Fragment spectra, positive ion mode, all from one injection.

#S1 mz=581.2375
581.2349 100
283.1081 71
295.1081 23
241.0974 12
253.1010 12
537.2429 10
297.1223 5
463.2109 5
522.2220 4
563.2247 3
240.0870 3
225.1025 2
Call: Candidate ion formulas, none certain: C30H34FN4O7+ (94% of fragment height). RT 32 s.

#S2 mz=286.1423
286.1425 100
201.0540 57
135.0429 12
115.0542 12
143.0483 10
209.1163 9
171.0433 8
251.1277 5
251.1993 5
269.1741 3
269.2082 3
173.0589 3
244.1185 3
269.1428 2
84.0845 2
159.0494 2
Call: Fragments with one fitting formula: 115.0542 C9H7+. Candidate ion formulas, none certain: C17H20NO3+ (44% of fragment height). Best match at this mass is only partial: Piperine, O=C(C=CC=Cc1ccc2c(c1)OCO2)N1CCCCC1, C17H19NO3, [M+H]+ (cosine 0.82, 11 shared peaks). RT 37 s.

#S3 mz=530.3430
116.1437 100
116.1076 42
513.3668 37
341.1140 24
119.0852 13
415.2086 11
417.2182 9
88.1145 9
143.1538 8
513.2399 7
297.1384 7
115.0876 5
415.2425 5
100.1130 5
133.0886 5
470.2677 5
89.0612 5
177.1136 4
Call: Fragments with one fitting formula: 119.0852 C9H11+, 116.1437 C7H18N+, 116.1076 C6H14NO+. RT 39 s.

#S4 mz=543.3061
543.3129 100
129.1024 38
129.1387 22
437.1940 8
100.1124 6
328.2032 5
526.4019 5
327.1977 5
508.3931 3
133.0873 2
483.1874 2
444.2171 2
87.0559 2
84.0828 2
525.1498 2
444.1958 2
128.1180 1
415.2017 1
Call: Fragments with one fitting formula: 129.1387 C7H17N2+, 100.1124 C6H14N+. Candidate ion formulas, none certain: C30H43N2O7+ (57% of fragment height). RT 41 s.

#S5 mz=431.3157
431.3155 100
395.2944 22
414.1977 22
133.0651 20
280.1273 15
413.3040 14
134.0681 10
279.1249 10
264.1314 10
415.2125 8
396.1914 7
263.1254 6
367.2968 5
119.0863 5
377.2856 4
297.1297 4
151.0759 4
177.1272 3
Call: Mass differences fit 2 H2O to 395.2944, 3 H2O to 377.2856. [M+H]+ of C27H42O4, probably CC(CCCC(C)C1CCC2C3C(O)CC4=CC(=O)CCC4(C)C3CCC12C)C(=O)O. RT 46 s.

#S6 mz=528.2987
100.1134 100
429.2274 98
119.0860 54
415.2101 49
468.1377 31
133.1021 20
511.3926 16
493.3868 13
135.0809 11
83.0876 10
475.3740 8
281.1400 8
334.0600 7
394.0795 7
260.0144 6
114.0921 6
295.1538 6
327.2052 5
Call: Fragments with one fitting formula: 135.0809 C9H11O+, 133.1021 C10H13+, 119.0860 C9H11+. RT 48 s.

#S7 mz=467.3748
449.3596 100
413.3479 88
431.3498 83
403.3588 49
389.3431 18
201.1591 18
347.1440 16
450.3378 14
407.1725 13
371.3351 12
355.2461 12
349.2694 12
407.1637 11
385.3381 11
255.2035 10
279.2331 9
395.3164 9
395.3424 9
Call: Mass differences fit CH2O2 + H2O to 403.3588. RT 64 s.

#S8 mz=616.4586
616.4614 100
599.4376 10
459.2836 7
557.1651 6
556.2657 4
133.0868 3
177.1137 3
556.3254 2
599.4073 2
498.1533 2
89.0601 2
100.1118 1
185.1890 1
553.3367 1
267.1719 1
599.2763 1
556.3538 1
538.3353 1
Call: Ion formula probably C30H66NO11+. A better scan would help confirm this. RT 65 s.

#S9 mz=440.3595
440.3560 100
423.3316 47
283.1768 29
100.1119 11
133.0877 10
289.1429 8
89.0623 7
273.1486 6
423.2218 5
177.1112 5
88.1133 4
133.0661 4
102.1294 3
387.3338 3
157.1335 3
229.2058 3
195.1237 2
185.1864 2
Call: Ion formula probably C22H50NO7+. A better scan would help confirm this. (p = 0.89). RT 67 s.

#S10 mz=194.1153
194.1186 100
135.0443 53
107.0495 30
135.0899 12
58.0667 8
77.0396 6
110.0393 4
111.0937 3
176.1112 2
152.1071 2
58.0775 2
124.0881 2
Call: Peaks explained: 152.1071 C9H14NO+, 135.0443 C8H7O2+, 107.0495 C7H7O+, 77.0396 C6H5+. Ion formula probably C11H16NO2+. (p = 0.89). RT 68 s.

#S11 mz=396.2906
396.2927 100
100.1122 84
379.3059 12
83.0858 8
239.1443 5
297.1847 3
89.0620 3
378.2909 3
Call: Fragments with one fitting formula: 100.1122 C6H14N+, 83.0858 C6H11+. Candidate ion formulas, none certain: C26H38NO2+ (48% of fragment height). RT 76 s.

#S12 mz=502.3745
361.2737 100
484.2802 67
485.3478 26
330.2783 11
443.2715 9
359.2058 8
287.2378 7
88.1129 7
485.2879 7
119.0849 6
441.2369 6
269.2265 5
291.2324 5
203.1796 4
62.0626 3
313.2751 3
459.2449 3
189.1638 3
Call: Mass differences fit NH3 to 485.3478. The ion is C27H52NO7+. A better scan would help confirm this. RT 85 s.

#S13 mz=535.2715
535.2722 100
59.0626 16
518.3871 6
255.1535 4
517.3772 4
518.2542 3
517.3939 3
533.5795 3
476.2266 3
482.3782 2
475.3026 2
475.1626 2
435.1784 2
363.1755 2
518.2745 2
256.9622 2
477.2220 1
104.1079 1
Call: Fragments with one fitting formula: 104.1079 C5H14NO+. RT 105 s.

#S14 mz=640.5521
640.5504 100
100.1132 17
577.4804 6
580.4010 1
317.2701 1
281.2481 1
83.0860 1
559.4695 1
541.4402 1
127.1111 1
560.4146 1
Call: Candidate ion formulas, none certain: C38H74NO6+ (81% of fragment height). Under C38H74NO6+: main product ions: 577.4804 C36H65O5+, 317.2701 C18H37O4+. RT 108 s.

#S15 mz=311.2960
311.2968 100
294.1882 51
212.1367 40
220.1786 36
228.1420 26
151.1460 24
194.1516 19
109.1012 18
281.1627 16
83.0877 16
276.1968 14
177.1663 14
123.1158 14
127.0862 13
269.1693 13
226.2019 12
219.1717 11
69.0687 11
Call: Ion formula probably C20H39O2+. A better scan would help confirm this. RT 109 s.

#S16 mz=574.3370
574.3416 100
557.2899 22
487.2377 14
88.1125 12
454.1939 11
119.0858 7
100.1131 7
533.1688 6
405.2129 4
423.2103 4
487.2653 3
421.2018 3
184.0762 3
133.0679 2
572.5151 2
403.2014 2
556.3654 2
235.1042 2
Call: Fragments with one fitting formula: 119.0858 C9H11+, 100.1131 C6H14N+, 88.1125 C5H14N+. RT 128 s.

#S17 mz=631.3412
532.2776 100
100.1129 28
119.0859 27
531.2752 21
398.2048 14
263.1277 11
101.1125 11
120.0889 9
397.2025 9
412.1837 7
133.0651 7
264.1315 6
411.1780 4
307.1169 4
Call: Fragments with one fitting formula: 119.0859 C9H11+, 100.1129 C6H14N+. RT 130 s.

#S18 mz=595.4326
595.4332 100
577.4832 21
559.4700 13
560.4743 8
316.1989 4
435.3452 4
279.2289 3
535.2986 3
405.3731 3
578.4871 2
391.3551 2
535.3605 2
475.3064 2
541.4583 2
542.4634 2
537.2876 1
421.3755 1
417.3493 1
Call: Ion formula probably C36H60NaO5+. This ion alone may not settle the call. RT 132 s.

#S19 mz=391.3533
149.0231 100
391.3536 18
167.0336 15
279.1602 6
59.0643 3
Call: Ion formula probably C21H47N2O4+. This ion alone may not settle the call. RT 137 s.

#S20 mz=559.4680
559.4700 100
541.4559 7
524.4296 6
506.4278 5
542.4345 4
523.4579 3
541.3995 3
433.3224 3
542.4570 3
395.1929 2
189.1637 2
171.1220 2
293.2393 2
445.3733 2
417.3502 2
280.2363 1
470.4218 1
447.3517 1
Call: Candidate ion formulas, none certain: C31H63N2O6+ (39% of fragment height). RT 138 s.

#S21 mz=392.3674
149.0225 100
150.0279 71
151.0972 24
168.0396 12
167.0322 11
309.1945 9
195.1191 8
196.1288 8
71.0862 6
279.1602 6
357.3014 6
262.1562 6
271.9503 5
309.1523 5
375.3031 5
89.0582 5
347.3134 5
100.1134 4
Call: Fragments with one fitting formula: 168.0396 C6H6N3O3+, 71.0862 C5H11+. RT 160 s.

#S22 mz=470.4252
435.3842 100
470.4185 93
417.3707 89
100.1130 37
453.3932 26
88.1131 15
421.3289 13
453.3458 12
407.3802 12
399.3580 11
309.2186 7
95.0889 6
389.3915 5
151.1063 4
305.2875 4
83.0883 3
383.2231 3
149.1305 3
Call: Fragments with one fitting formula: 100.1130 C6H14N+, 88.1131 C5H14N+. RT 171 s.

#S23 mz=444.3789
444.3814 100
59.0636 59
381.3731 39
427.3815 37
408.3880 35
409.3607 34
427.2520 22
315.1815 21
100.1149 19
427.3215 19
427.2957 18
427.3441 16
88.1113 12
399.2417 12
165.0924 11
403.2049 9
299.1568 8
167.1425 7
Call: Fragments with one fitting formula: 88.1113 C5H14N+. RT 178 s.

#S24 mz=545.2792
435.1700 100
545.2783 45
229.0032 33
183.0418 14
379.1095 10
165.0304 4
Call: Candidate ion formulas, none certain: C27H47O7P2+ (96% of fragment height); C32H43NaO4P+ (96% of fragment height). RT 178 s.

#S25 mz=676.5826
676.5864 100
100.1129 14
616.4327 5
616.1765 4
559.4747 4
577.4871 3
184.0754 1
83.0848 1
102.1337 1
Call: Fragments with one fitting formula: 100.1129 C6H14N+, 83.0848 C6H11+. RT 180 s.

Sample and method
Organism: Homo sapiens
Method: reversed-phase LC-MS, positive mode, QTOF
Material: plasma
Treatment: peak exercise
Clinical group: healthy control
Data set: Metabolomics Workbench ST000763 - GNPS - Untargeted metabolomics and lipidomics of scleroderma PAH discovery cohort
